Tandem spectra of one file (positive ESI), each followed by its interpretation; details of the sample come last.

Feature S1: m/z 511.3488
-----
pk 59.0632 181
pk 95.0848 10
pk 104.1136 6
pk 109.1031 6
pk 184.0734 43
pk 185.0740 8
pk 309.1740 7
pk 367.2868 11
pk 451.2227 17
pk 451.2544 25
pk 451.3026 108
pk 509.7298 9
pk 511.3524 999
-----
Tentative composition C24H52N2O7P+. Another ion of the same compound would help confirm this. Retention 3.2 min.

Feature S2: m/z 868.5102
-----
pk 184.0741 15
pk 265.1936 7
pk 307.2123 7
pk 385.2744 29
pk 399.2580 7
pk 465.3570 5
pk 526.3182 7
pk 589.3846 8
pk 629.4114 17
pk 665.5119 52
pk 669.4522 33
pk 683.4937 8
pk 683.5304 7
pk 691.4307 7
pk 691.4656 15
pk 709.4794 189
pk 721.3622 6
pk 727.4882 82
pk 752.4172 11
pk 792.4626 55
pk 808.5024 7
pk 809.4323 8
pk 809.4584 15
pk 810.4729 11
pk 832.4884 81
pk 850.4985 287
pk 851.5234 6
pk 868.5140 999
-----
Mass differences fit H2O to 850.4985, 2 H2O to 832.4884. Retention 3.3 min.

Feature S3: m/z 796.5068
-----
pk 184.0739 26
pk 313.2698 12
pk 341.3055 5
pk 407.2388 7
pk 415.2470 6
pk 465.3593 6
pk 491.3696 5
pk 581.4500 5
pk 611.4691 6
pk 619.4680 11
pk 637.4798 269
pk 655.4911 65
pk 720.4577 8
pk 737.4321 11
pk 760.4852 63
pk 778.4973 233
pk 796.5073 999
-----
Mass differences fit H2O to 778.4973, 2 H2O to 760.4852, C2H8NO4P to 655.4911. Retention 3.6 min.

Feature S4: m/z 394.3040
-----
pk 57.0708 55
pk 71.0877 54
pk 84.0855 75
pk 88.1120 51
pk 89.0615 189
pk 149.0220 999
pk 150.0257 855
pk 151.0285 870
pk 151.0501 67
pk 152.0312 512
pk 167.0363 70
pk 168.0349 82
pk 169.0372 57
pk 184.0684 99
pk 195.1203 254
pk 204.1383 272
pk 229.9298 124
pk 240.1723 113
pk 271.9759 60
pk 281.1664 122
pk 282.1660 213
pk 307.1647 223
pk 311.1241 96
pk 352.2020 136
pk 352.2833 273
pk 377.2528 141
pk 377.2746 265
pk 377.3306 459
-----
Low-mass fragments fit 88.1120 C5H14N+, 57.0708 C4H9+. Retention 3.6 min.

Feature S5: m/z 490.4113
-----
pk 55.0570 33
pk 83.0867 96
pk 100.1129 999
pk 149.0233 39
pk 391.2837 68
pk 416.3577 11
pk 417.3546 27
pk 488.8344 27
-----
Candidate ion formulas, none certain: C27H56NO6+ (57% of fragment height). Low-mass fragments fit 100.1129 C6H14N+. Retention 4.3 min.

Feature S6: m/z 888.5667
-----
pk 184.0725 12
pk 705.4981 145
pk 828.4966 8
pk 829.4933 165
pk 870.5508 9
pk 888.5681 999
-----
Tentative composition C48H84NNaO10P+. Retention 4.4 min.
Fragment ions: m/z 888.5681 C48H84NNaO10P+ precursor | m/z 829.4933 C45H75NaO10P+ (C3H9N lost)

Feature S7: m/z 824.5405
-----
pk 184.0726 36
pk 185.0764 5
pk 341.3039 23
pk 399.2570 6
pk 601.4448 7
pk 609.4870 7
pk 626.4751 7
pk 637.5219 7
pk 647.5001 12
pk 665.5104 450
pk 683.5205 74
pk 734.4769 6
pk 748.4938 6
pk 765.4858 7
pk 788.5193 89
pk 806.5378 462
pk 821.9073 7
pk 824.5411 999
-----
Mass differences fit 2 H2O to 788.5193, C2H8NO4P to 683.5205. Retention 4.4 min.

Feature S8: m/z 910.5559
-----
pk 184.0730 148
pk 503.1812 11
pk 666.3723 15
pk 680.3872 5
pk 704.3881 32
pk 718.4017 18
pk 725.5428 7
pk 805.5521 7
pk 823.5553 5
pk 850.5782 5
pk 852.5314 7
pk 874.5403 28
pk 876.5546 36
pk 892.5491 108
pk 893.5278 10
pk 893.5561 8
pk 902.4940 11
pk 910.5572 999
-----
Mass differences fit H2O to 892.5491, 2 H2O to 874.5403. Retention 4.6 min.

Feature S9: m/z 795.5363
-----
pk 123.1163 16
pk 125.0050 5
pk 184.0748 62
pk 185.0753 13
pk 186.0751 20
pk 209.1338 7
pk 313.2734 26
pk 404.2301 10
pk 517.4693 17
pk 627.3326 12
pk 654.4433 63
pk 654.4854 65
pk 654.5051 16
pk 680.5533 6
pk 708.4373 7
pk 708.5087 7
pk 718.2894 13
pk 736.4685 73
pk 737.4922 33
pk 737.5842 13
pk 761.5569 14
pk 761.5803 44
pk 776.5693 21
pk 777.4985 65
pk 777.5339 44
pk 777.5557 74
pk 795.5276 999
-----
Mass differences fit C3H9N to 736.4685. Low-mass fragments fit 123.1163 C9H15+. Retention 4.8 min.

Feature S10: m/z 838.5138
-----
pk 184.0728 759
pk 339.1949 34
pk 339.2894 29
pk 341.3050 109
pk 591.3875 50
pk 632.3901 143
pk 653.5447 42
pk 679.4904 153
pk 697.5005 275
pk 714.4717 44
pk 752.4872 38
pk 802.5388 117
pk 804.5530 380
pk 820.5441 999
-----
Mass differences fit HCl to 802.5388, C2H8NO4P to 697.5005. Retention 4.8 min.

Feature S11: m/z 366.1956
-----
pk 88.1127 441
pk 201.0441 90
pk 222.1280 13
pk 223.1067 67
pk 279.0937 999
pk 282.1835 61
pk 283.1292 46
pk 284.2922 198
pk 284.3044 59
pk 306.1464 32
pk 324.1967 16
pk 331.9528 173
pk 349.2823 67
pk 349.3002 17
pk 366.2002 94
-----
Candidate ion formulas, none certain: C25H24N3+ (45% of fragment height). Low-mass fragments fit 88.1127 C5H14N+. Retention 4.9 min.

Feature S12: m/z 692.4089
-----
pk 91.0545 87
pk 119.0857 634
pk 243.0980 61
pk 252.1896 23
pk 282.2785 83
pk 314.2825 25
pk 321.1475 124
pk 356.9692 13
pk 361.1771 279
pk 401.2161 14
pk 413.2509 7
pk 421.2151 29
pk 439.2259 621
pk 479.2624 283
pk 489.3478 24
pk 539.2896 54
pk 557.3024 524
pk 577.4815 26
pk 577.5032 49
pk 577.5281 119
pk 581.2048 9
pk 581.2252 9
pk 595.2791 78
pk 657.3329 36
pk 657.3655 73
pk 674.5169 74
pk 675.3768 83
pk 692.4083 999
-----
Low-mass fragments fit 119.0857 C9H11+, 91.0545 C7H7+. Retention 5.1 min.

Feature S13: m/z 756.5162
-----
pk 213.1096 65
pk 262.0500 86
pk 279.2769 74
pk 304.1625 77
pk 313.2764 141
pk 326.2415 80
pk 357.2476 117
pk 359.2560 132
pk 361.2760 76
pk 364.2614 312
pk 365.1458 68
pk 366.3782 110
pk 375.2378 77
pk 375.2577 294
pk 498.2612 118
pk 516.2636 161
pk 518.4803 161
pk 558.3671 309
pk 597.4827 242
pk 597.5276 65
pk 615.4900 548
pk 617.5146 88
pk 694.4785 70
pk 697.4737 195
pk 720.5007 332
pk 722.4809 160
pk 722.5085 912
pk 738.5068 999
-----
A weak lead: PE 36:4;O, C41H74NO9P, [M+H]+. Retention 5.3 min.
Fragment ions: m/z 738.5068 C41H73NO8P+ (H2O lost) | m/z 722.4809 C40H69NO8P+ (CH6O lost) | m/z 694.4785 C39H69NO7P+ (C2H6O2 lost) | m/z 617.5146 C39H69O5+ (C2H6NO4P lost) | m/z 615.4900 C39H68O3P+ (C2H7NO6 lost) | m/z 597.5276 C40H69O3+ (CH6NO6P lost) | m/z 518.4803 C30H64NO5+ | m/z 498.2612 C25H41NO7P+ | m/z 375.2577 C26H33NO+• | m/z 359.2560 C23H35O3+ | m/z 357.2476 C26H31N+• | m/z 313.2764 C22H35N+•

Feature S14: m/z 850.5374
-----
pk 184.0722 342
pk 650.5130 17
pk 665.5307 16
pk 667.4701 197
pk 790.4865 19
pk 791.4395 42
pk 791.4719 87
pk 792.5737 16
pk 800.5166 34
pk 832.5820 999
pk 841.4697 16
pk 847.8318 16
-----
Tentative composition C48H78NNaO8P+. This scan alone may not settle the call. Retention 5.5 min.

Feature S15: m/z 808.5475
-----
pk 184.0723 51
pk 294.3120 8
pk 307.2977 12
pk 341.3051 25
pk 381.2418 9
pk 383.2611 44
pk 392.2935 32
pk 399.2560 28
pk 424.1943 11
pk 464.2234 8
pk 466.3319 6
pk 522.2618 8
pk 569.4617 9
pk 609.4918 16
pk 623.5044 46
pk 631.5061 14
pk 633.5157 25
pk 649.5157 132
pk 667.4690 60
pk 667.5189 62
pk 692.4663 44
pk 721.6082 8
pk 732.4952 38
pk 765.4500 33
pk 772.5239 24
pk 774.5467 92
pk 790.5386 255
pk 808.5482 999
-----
Tentative composition C45H79NO9P+. Retention 5.5 min.
Fragment ions: m/z 808.5482 C45H79NO9P+ precursor | m/z 790.5386 C45H77NO8P+ (H2O lost) | m/z 772.5239 C45H75NO7P+ (2 H2O lost) | m/z 732.4952 C42H71NO7P+ (C3H8O2 lost) | m/z 692.4663 C39H67NO7P+ (C6H12O2 lost) | m/z 667.4690 C38H68O7P+ (C7H11NO2 lost) | m/z 341.3051 C21H41O3+ | m/z 307.2977 C21H39O+ | m/z 184.0723 C5H15NO4P+

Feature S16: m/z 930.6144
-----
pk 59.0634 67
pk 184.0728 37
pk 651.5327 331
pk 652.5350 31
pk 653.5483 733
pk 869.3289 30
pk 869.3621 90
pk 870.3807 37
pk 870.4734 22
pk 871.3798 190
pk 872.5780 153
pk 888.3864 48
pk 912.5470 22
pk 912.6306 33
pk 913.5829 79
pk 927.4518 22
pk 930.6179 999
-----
Tentative composition C47H89NNaO15+. Another ion of the same compound would help confirm this. Retention 5.8 min.
Fragment ions: m/z 930.6179 C47H89NNaO15+ precursor | m/z 913.5829 C47H86NaO15+ (NH3 lost) | m/z 653.5483 C41H74NaO4+

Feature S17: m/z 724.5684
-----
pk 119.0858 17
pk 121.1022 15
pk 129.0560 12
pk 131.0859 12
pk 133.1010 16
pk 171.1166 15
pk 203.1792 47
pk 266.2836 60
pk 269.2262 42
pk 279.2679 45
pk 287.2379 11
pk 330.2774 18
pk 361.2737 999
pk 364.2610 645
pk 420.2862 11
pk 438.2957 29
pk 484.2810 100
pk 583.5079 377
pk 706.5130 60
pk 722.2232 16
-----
Candidate ion formulas, none certain: C42H78NO8+ (85% of fragment height). Retention 6.6 min.

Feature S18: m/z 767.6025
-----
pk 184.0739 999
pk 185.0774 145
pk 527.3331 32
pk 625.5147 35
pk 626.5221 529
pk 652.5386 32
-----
Tentative composition C42H85N2NaO6P+. Another ion of the same compound would help confirm this. Retention 6.7 min.
Fragment ions: m/z 626.5221 C35H74NNaO4P+ (C7H11NO2 lost)

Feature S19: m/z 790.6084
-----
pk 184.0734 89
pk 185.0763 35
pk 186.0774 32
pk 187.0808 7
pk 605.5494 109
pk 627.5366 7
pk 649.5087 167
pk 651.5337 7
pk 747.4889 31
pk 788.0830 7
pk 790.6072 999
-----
Tentative composition C45H86NNaO6P+. Another ion of the same compound would help confirm this. Retention 6.9 min.

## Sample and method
Sample origin: Mus musculus
Material: retina
Genotype: db/db
Enos background: +/+
Health: diabetic
Project: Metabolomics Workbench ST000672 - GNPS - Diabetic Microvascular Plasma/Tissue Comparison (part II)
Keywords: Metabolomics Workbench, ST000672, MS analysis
